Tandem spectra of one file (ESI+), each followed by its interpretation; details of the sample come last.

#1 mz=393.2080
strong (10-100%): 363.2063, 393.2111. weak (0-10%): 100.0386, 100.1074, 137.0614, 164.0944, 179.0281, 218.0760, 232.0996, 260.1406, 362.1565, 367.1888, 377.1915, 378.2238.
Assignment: Composition C16H34NaO9+; not identified further. Another ion of the same compound would help confirm this. It comes off at 1.0 min.

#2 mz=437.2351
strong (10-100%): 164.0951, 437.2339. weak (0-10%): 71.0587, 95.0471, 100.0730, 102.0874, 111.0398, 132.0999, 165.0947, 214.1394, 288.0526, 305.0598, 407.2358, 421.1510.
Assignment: Composition C18H38NaO10+; not identified further. Another ion of the same compound would help confirm this. It comes off at 1.0 min.

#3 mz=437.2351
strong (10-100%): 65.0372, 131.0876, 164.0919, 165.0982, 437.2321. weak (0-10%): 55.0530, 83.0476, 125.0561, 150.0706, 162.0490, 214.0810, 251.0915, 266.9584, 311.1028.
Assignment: Tentative composition C18H38NaO10+. Another ion of the same compound would help confirm this. It comes off at 1.0 min.

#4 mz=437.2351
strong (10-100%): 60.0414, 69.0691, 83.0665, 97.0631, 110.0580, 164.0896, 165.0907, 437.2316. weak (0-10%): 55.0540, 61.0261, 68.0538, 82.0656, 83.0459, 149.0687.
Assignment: Tentative composition C18H38NaO10+. Another ion of the same compound would help confirm this. It comes off at 1.0 min.

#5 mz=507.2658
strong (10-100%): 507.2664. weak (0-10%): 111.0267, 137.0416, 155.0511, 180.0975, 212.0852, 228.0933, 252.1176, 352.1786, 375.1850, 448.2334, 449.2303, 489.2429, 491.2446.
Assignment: Candidate ion formulas, none certain: C30H39N2O3S+, score 0.12. It comes off at 1.0 min.

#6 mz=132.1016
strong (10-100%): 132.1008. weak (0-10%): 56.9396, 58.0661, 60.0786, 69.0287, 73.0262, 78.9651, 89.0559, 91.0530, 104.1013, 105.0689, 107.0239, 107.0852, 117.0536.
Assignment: Composition C6H14NO2+; not identified further. A better scan would help confirm this. It comes off at 1.0 min.

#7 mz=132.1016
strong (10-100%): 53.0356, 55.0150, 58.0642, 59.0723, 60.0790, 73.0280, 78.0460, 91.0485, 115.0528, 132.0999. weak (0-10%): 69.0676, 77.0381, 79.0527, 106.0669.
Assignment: Neutral losses: C3H9N to 73.0280. Low-mass fragments fit 73.0280 C3H5O2+, 60.0790 C3H10N+, 58.0642 C3H8N+. Candidate ion formulas, none certain: C6H14NO2+, score 0.50. It comes off at 1.0 min.

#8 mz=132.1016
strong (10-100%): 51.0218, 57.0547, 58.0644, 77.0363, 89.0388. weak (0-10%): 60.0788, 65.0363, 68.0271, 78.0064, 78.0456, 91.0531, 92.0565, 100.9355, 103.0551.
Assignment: Composition C6H14NO2+; not identified further. A better scan would help confirm this. Confidence 0.98. It comes off at 1.0 min.
Annotated peaks: m/z 58.0644 C3H8N+ loss of C3H6O2; m/z 51.0218 C4H3+ loss of C2H11NO2

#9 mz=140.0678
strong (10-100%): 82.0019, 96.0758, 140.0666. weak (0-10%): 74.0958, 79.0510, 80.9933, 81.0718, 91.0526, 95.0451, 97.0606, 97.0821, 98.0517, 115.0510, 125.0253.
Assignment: Tentative composition C5H11NNaO2+. A better scan would help confirm this. It comes off at 1.0 min.

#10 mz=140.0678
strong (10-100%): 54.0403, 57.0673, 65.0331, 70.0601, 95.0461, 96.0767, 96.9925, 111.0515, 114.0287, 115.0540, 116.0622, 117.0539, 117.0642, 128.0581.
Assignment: Tentative composition C5H11NNaO2+. A better scan would help confirm this. Some main peaks are unassigned, so the spectrum may be mixed. It comes off at 1.0 min.

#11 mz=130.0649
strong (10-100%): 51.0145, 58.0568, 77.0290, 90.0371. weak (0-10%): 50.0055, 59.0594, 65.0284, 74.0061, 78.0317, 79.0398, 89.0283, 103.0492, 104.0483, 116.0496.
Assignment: Composition C9H8N+; not identified further. A better scan would help confirm this. Some main peaks are unassigned, so the spectrum may be mixed. It comes off at 1.1 min.

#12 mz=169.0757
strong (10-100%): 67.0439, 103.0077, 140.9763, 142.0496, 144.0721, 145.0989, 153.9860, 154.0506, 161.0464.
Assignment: Composition C11H9N2+; not identified further. A better scan would help confirm this. It comes off at 1.1 min.

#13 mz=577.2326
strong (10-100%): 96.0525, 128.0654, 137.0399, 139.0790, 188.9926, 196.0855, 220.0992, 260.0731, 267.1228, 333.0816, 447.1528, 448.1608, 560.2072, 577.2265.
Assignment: Neutral losses: NH3 to 560.2072. It comes off at 1.1 min.

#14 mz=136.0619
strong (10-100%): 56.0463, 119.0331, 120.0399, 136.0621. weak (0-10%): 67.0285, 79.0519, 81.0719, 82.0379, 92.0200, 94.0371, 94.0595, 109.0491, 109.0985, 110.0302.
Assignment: Composition C5H6N5+; not identified further. A better scan would help confirm this. It comes off at 1.1 min.

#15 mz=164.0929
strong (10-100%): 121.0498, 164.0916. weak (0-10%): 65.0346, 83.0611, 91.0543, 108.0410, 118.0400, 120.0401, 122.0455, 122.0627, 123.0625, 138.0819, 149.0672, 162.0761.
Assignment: Tentatively 6-dimethylaminopurine, CN(C)c1ncnc2nc[nH]c12 (C7H9N5, [M+H]+). It comes off at 1.1 min.

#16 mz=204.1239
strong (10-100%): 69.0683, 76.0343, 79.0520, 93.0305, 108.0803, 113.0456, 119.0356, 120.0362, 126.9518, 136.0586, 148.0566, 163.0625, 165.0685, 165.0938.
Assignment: C10H14N5+; most likely C10H13N5 as [M+H]+. No structure assigned. Some main peaks are unassigned, so the spectrum may be mixed. It comes off at 1.1 min.

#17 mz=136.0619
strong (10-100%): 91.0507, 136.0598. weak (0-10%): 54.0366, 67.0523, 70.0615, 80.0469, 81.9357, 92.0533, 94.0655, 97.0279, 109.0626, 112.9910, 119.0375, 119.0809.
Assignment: Composition C5H6N5+; not identified further. A better scan would help confirm this. It comes off at 1.2 min.

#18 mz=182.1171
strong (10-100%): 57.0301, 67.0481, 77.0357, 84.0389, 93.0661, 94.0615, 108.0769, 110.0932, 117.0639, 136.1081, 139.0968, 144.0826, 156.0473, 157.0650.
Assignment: Tentative composition C10H16NO2+. Some main peaks are unassigned, so the spectrum may be mixed. It comes off at 1.2 min.

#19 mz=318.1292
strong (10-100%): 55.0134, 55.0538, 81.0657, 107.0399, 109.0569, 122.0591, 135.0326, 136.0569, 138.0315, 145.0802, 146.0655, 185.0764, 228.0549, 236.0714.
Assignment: Low-mass fragments fit 55.0538 C4H7+. It comes off at 1.2 min.

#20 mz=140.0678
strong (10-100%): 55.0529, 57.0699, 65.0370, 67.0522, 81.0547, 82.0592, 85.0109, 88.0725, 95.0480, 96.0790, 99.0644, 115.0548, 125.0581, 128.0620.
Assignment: Composition C5H11NNaO2+; not identified further. A better scan would help confirm this. Confidence 0.93. It comes off at 1.3 min.
Chance of each structure for C5H11NO2 [M+Na]+: VALINE, CC(C)C(N)C(=O)O 13%; Norvaline, CCCC(N)C(=O)O 3%; other 84%
Annotated peaks: m/z 96.0790 C4H11NNa+ loss of CO2; m/z 95.0480 C4H8NaO+ loss of CH3NO; m/z 57.0699 C4H9+ loss of CH2NNaO2; m/z 55.0529 C4H7+ loss of CH4NNaO2

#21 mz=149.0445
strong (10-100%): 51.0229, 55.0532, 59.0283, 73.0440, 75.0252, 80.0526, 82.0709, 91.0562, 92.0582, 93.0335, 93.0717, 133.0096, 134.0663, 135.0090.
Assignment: Low-mass fragments fit 55.0532 C4H7+. It comes off at 1.3 min.

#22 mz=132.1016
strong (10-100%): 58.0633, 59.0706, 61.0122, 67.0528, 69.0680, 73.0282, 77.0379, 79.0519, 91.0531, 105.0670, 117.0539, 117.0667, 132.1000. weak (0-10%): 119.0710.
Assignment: Composition C6H14NO2+; not identified further. A better scan would help confirm this. Some main peaks are unassigned, so the spectrum may be mixed. It comes off at 1.3 min.

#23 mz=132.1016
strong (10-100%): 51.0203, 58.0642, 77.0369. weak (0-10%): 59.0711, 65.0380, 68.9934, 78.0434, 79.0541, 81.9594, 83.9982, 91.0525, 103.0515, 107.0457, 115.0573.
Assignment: Composition C6H14NO2+; not identified further. A better scan would help confirm this. Confidence 0.98. It comes off at 1.3 min.
Chance of each structure: (3-hydroxy-2-oxopropyl)-trimethylazanium, C[N+](C)(C)CC(=O)CO as [M]+ 4%; Alanine betaine, CC(C(=O)[O-])[N+](C)(C)C as [M]+ 4%; (2-methoxy-2-oxoethyl)-trimethylazanium, COC(=O)C[N+](C)(C)C as [M]+ 3%; other 89%
Annotated peaks: m/z 65.0380 C5H5+ loss of CH9NO2; m/z 58.0642 C3H8N+ loss of C3H6O2

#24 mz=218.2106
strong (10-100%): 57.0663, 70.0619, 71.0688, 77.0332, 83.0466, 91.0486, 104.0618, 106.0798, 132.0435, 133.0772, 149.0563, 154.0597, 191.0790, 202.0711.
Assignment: Tentative composition C12H28NO2+. Some main peaks are unassigned, so the spectrum may be mixed. It comes off at 1.4 min.

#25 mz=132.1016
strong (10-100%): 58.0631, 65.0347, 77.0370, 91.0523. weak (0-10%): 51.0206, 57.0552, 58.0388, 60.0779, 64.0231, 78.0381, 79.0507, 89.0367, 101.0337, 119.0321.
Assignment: Composition C6H14NO2+; not identified further. A better scan would help confirm this. Some main peaks are unassigned, so the spectrum may be mixed. It comes off at 1.4 min.

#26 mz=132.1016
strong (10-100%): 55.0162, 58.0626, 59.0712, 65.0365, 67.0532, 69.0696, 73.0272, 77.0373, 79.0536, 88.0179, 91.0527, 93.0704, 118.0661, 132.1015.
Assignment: C6H14NO2+; most likely C6H13NO2 as [M+H]+. No structure assigned. It comes off at 1.4 min.

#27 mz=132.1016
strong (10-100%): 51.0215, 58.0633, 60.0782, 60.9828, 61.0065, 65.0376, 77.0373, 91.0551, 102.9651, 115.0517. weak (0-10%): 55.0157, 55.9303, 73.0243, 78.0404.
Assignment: Composition C6H14NO2+; not identified further. A better scan would help confirm this. It comes off at 1.4 min.

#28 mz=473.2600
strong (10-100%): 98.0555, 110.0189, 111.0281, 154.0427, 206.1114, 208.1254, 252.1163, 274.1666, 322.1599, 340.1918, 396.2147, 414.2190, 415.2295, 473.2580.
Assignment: Not annotated. It comes off at 1.5 min.

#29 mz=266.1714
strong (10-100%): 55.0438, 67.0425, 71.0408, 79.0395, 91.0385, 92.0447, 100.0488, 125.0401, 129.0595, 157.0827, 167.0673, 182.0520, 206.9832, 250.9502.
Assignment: Tentative composition C15H24NO3+. A better scan would help confirm this. Some main peaks are unassigned, so the spectrum may be mixed. It comes off at 1.5 min.

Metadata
Organism: Antarctic bacteria
Acquired on: Agilent QTOF
Preparation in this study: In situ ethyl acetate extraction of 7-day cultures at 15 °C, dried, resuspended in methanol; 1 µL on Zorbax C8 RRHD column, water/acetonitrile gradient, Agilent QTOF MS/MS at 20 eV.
Medium: ISP4
Treatment: sodium nitroprusside (SNP)
Data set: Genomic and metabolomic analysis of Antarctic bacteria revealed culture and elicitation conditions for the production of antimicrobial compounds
Tags: Metabolome, Antarctic, Bacteria
